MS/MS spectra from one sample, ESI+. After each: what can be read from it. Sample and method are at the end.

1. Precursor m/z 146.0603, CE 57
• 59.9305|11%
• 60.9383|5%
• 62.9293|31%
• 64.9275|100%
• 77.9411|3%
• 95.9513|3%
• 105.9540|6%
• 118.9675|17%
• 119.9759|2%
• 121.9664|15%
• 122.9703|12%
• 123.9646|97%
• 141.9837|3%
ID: Likely inorganic or metal-containing ion. (p = 0.80) The spectrum may be mixed. RT = 1.1 min

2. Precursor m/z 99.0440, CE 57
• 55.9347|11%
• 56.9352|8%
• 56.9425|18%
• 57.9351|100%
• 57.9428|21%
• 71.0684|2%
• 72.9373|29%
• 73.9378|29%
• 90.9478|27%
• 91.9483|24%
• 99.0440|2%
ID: Likely inorganic or metal-containing ion. (p = 0.80) The spectrum may be mixed. RT = 1.1 min

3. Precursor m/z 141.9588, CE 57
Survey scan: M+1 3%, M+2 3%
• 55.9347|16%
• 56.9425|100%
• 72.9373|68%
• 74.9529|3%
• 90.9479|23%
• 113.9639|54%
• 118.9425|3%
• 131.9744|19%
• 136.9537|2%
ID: Likely inorganic or metal-containing ion. (p = 0.80). RT = 1.1 min

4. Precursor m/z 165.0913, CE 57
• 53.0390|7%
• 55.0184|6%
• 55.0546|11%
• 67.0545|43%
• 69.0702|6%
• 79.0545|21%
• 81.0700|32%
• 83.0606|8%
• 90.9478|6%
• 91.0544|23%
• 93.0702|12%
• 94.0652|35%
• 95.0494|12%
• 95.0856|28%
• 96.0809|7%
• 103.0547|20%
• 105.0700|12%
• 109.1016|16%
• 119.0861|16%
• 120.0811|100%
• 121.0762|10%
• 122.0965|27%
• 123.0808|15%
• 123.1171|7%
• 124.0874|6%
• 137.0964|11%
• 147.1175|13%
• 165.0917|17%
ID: Small ions: 137.0964 C9H13O+, 124.0874 C6H10N3+, 123.0808 C8H11O+, 121.0762 C7H9N2+, 120.0811 C8H10N+, 119.0861 C9H11+, 109.1016 C8H13+, 105.0700 C8H9+, 103.0547 C8H7+, 96.0809 C6H10N+, 95.0856 C7H11+, 95.0494 C6H7O+, 94.0652 C6H8N+, 93.0702 C7H9+, 91.0544 C7H7+, 81.0700 C6H9+, 79.0545 C6H7+, 69.0702 C5H9+, 67.0545 C5H7+, 55.0546 C4H7+, 53.0390 C4H5+. Often a marker: 120.0811 (phenylalanine immonium), 91.0544 (benzyl or tropylium); isomers are possible. No formula scored well. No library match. The spectrum may be mixed. RT = 1.1 min

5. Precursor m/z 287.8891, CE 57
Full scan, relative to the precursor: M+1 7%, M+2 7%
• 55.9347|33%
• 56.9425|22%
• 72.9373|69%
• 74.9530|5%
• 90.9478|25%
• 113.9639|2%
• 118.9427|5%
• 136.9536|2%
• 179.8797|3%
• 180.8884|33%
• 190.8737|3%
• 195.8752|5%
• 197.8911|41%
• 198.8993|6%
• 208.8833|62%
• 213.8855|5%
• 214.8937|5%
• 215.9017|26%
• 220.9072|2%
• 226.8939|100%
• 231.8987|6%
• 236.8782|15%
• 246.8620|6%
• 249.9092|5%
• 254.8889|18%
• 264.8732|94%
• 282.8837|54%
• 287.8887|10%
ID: Likely inorganic or metal-containing ion. (p = 0.80). RT = 1.1 min

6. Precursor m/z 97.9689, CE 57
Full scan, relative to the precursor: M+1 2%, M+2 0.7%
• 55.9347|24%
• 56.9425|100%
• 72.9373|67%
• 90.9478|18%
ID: Likely inorganic or metal-containing ion. (p = 0.80). RT = 1.1 min

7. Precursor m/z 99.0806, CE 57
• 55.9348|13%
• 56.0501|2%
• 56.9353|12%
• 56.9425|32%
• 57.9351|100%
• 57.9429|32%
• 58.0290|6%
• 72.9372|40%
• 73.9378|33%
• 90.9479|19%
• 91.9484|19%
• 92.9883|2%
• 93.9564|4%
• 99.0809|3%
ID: Likely inorganic or metal-containing ion. (p = 0.80) The spectrum may be mixed. RT = 1.1 min

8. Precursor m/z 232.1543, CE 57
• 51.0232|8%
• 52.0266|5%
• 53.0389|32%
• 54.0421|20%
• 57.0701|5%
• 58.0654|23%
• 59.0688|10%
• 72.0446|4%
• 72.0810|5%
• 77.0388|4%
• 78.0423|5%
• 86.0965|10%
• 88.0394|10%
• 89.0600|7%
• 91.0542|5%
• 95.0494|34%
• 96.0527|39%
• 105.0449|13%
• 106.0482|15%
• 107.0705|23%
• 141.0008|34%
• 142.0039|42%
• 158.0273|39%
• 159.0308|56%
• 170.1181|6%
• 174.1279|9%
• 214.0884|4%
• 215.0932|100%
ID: Tentative composition C11H22NO4+. This scan alone may not settle the call. Much of the strong signal is not assigned to this ion. The spectrum may be mixed. RT = 1.1 min

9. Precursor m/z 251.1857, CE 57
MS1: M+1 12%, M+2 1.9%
• 57.0339|6% = C3H5O+
• 59.0494|100% = C3H7O+
• 59.9305|3%
• 72.9372|5%
• 117.0912|15% = C6H13O2+
• 133.9702|3%
• 175.1335|2%
• 251.1863|3% = C12H27O5+ (precursor)
ID: Tentatively Tetrapropylene glycol, CC(O)COC(C)COC(C)COC(C)CO (C12H26O5, [M+H]+). (p = 0.52). RT = 1.1 min.
Ranked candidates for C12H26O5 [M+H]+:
0.52 Tetrapropylene glycol, CC(O)COC(C)COC(C)COC(C)CO
0.07 CC(O)COCC(C)OC(C)COCC(C)O
0.06 1-[2-[2-(2-hydroxypropoxy)propoxy]propoxy]propan-2-ol, CC(O)COCC(C)OCC(C)OCC(C)O
0.04 3-[3-[3-(3-hydroxypropoxy)propoxy]propoxy]propan-1-ol, OCCCOCCCOCCCOCCCO
0.31 something else

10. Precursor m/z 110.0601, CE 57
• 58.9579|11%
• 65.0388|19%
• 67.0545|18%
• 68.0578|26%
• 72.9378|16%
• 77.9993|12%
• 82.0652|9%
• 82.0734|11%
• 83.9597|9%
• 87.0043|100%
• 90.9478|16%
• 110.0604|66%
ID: Tentative composition C6H8NO+. Much of the strong signal is not assigned to this ion. The spectrum may be mixed. RT = 1.1 min

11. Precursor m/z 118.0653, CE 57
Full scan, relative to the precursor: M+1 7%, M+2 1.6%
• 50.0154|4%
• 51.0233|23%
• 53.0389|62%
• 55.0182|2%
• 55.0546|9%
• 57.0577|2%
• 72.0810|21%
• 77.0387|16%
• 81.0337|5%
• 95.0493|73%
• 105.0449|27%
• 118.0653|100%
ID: Composition C8H8N+; not identified further. RT = 1.1 min

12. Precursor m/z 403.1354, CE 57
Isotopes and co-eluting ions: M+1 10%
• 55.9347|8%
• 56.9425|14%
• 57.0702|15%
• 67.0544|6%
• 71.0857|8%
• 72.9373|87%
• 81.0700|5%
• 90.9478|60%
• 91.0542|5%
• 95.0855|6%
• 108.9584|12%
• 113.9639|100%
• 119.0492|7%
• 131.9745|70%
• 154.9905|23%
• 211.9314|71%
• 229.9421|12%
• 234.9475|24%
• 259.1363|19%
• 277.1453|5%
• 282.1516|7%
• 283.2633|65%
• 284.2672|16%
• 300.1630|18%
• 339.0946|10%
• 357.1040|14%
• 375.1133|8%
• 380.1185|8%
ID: Probably not a sample metabolite as such: iron adduct ion, FeC16H31N2O4S+. (p = 0.72). RT = 1.1 min

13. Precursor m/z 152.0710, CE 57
• 56.0497|18% = C3H6N+
• 58.0655|38%
• 59.0733|13%
• 67.0544|31% = C5H7+
• 68.0494|13% = C4H6N+
• 79.0546|27% = C6H7+
• 81.0700|16% = C6H9+
• 82.0653|30% = C5H8N+
• 94.0653|41% = C6H8N+
• 96.0809|17% = C6H10N+
• 108.0810|58% = C7H10N+
• 109.0534|14% = C6H7NO+•
• 109.1016|13%
• 110.0604|24% = C6H8NO+
• 110.0965|13%
• 122.0967|65%
• 123.1048|16%
• 124.1121|22%
• 134.0611|15% = C8H8NO+
• 134.0963|12%
• 136.1121|13%
• 152.0706|100% = C8H10NO2+ (precursor)
ID: Likely formula C8H9NO2 ([M+H]+, ion C8H10NO2+). (p = 0.80) The spectrum may be mixed. RT = 1.1 min.
Ranked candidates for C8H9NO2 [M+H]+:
0.22 1,2,3,6-Tetrahydrophthalimide, O=C1NC(=O)C2CC=CCC12
0.03 6-methyl-1,4-dihydropyrrolo[2,1-c][1,4]oxazin-3-one, Cc1ccc2n1CC(=O)OC2
0.75 something else

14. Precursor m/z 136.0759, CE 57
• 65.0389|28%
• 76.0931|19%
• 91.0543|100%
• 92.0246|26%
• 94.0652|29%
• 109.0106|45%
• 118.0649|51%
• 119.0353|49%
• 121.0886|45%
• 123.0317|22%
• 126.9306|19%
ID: Composition C8H10NO+; not identified further. The spectrum may be mixed. RT = 1.1 min

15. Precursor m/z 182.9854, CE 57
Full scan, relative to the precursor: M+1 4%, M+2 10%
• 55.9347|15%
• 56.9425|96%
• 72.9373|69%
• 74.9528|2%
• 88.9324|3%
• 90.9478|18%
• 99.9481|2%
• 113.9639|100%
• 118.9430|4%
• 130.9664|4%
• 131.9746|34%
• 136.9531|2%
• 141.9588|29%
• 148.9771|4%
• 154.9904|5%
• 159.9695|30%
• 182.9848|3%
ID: Likely inorganic or metal-containing ion. (p = 0.80). RT = 1.2 min

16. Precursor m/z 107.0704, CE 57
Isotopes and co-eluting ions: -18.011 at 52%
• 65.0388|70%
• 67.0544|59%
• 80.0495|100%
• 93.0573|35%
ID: Tentative composition C4H11O3+. This scan alone may not settle the call. Much of the strong signal is not assigned to this ion. RT = 1.2 min

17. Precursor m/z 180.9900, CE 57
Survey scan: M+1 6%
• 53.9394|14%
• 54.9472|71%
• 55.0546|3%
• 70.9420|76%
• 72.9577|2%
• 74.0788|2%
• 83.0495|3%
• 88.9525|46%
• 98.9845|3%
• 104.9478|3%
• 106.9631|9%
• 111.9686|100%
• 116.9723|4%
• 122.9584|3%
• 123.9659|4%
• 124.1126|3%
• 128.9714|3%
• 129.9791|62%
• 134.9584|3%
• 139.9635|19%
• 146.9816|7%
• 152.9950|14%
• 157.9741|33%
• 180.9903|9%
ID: Likely inorganic or metal-containing ion. (p = 0.80). RT = 1.2 min

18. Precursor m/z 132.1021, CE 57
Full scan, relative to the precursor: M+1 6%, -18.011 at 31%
• 69.0700|4% = C5H9+
• 86.0597|2%
• 86.0966|100% = C5H12N+
• 90.9034|74%
• 108.9141|13%
• 126.9244|4%
ID: [M+H]+ of C6H13NO2; a weak lead is Leucine, CC(C)CC(N)C(=O)O or something close to it. (p = 0.55). RT = 1.2 min.
Ranked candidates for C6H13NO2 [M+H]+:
0.55 Leucine, CC(C)CC(N)C(=O)O
0.10 Isoleucine, CCC(C)C(N)C(=O)O
0.35 something else

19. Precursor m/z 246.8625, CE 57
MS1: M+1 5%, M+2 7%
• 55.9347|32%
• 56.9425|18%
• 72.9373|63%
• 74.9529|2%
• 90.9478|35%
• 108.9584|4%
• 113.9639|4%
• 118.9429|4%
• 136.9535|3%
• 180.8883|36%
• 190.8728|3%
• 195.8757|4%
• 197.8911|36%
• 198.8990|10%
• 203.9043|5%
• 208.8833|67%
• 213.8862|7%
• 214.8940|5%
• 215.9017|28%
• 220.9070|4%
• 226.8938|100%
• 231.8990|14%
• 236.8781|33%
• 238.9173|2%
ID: Likely inorganic or metal-containing ion. (p = 0.80). RT = 1.2 min

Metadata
Species named by the depositors: Eggerthella lenta
Acquired on: Thermo Q Exactive HF hybrid Orbitrap
Run details: chromatography: HILIC; ACQUITY UPLC BEH Amide (150 x 2.1mm,1.7um); time point: TP3; strain: c; arg group: R; time: 44
Data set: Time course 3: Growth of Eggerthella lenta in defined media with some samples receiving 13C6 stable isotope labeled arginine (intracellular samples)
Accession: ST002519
